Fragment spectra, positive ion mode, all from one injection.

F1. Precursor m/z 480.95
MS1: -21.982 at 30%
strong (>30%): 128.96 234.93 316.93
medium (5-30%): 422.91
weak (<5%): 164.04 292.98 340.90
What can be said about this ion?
Likely inorganic or metal-containing ion. Estimated probability 0.80. tR 5.5 min.

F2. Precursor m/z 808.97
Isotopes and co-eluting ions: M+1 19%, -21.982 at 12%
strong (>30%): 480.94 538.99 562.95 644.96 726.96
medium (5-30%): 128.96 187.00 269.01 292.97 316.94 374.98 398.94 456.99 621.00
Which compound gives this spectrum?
Reads as salt cluster ion (C16H26O22SNa9+). Estimated probability 0.53. tR 5.6 min.

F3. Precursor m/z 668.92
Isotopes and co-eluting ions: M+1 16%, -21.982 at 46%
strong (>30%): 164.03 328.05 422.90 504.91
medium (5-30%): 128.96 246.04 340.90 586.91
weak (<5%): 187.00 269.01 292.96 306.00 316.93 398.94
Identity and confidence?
Likely inorganic or metal-containing ion. A better scan would help confirm this. Estimated probability 0.78. tR 5.6 min.

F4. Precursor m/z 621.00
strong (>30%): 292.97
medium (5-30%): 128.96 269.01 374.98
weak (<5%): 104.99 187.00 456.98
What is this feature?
Likely inorganic or metal-containing ion. Estimated probability 0.80. tR 5.5 min.

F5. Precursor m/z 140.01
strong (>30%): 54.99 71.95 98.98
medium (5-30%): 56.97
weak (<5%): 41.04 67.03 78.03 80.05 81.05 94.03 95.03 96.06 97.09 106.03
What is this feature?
Likely inorganic or metal-containing ion. Estimated probability 0.80. tR 5.2 min.

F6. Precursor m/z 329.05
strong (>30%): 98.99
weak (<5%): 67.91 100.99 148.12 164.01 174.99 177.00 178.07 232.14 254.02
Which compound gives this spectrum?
Likely inorganic or metal-containing ion. A better scan would help confirm this. Estimated probability 0.71. tR 9.7 min.

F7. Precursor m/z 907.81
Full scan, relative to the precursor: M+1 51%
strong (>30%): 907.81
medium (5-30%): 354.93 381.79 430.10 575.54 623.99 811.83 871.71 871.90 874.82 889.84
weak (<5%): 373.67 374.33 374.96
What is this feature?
Ion formula probably C58H108NaO5+. Another ion of the same compound would help confirm this. tR 9.8 min.

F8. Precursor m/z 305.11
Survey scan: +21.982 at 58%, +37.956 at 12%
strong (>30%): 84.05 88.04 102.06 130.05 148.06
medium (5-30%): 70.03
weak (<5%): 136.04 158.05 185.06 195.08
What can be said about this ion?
Likely formula C10H16N4O7 ([M+H]+, ion C10H17N4O7+). tR 7.0 min.

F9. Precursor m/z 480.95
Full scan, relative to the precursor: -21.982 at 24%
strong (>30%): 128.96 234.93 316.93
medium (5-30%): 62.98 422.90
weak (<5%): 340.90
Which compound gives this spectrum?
Likely inorganic or metal-containing ion. Estimated probability 0.80. tR 5.6 min.

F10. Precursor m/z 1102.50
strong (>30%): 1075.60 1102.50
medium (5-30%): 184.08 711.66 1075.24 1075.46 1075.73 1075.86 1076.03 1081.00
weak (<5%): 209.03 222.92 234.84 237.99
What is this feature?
Ion formula probably C52H80NO24+. A better scan would help confirm this. tR 7.9 min.

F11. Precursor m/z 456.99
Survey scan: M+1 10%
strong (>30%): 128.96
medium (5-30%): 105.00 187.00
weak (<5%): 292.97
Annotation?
Likely inorganic or metal-containing ion. Estimated probability 0.80. tR 5.5 min.

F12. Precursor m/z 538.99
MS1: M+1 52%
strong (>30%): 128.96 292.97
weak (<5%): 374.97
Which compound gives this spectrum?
Likely inorganic or metal-containing ion. Estimated probability 0.80. tR 5.5 min.

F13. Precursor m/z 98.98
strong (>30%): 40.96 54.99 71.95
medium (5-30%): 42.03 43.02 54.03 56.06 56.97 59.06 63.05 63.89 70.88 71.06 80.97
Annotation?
Likely inorganic or metal-containing ion. A better scan would help confirm this. Estimated probability 0.78. tR 5.2 min.

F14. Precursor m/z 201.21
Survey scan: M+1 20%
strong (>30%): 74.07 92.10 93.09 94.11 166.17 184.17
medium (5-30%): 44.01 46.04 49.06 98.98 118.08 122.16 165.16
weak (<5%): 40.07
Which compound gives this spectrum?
Ion formula probably C10H25N4+. Another ion of the same compound would help confirm this. tR 6.4 min.

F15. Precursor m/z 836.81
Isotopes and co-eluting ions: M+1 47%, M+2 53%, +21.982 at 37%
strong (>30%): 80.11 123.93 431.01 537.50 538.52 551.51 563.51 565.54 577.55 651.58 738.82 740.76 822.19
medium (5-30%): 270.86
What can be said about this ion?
Ion formula probably C53H106NO5+. tR 9.7 min.

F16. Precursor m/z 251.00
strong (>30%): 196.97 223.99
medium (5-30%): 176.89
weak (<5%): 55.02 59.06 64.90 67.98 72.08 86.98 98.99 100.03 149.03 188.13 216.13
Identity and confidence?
Likely inorganic or metal-containing ion. A better scan would help confirm this. Estimated probability 0.78. tR 5.3 min.

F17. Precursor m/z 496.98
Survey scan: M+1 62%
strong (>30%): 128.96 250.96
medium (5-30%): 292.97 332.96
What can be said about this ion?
Likely inorganic or metal-containing ion. Estimated probability 0.80. tR 5.6 min.

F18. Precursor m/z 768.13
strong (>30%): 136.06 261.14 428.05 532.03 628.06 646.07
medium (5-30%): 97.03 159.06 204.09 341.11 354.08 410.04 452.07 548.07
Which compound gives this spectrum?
Likely formula C21H36N7O16P3S ([M+H]+, ion C21H37N7O16P3S+). Estimated probability 0.86. tR 6.9 min.
Ranked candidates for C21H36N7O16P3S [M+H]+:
- Coenzyme a, CC(C)(COP(=O)(O)OP(=O)(O)OCC1OC(n2cnc3c(N)ncnc32)C(O)C1OP(=O)(O)O)C(O)C(=O)NCCC(=O)NCCS 0.12
- something else 0.88

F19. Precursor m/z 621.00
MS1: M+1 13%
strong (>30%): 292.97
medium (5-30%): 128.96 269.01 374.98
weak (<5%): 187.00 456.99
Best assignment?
Likely inorganic or metal-containing ion. Estimated probability 0.80. tR 5.6 min.

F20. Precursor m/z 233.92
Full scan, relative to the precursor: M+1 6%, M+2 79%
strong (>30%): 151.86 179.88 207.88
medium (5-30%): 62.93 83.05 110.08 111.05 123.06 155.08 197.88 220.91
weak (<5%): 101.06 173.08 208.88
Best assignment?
Likely inorganic or metal-containing ion. Estimated probability 0.80. tR 6.5 min.

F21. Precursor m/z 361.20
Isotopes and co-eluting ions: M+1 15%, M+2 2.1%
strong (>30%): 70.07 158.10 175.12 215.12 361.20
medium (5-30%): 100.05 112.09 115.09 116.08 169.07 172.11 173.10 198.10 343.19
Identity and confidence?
Ion formula probably C21H29O5+. This spectrum alone may not be enough to confirm it. tR 6.4 min.

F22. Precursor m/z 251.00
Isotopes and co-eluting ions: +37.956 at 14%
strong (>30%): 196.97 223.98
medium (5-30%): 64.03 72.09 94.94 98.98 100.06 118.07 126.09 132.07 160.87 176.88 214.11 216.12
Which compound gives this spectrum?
Likely inorganic or metal-containing ion. A better scan would help confirm this. Estimated probability 0.78. tR 5.2 min.

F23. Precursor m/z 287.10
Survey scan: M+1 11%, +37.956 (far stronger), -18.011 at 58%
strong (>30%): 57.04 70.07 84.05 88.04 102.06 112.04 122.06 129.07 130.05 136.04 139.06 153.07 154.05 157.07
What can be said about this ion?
Ion formula probably C10H15N4O6+. Another ion of the same compound would help confirm this. tR 7.0 min.

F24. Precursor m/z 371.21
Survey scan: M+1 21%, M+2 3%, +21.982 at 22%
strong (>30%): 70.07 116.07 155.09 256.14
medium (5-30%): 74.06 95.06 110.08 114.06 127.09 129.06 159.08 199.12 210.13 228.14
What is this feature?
[2M+Na]+ of C6H14N4O2; best candidate, uncertain: Arginine, NC(N)=NCCCC(N)C(=O)O. Another ion of the same compound would help confirm this. Estimated probability 0.63. tR 5.7 min.

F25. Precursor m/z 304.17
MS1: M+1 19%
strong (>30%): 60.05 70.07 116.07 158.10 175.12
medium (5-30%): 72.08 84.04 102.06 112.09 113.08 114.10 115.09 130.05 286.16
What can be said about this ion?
Ion formula probably C14H26NO6+. This spectrum alone may not be enough to confirm it. tR 6.2 min.

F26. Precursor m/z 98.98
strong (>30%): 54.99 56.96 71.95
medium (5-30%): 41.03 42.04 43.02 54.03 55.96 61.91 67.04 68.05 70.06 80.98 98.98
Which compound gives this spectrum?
Likely inorganic or metal-containing ion. A better scan would help confirm this. Estimated probability 0.78. tR 5.3 min.

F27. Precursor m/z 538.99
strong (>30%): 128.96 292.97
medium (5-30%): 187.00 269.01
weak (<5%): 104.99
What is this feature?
Likely inorganic or metal-containing ion. Estimated probability 0.80. tR 5.5 min.

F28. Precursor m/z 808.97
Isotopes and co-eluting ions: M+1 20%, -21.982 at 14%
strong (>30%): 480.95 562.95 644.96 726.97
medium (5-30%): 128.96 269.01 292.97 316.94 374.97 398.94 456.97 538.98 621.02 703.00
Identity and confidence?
Reads as salt cluster ion (C16H26O22SNa9+). Estimated probability 0.53. tR 5.6 min.

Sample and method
Acquired on: ABI Sciex 6600 TripleTOF
Run type: pooled QC
Sample: sample source: MCF-7 cell; material: Breast cancer cells; chromatography: Reversed phase; ACQUITY UPLC BEH Amide (100 x 2.1mm,1.7um); treatment: quality control
Dataset: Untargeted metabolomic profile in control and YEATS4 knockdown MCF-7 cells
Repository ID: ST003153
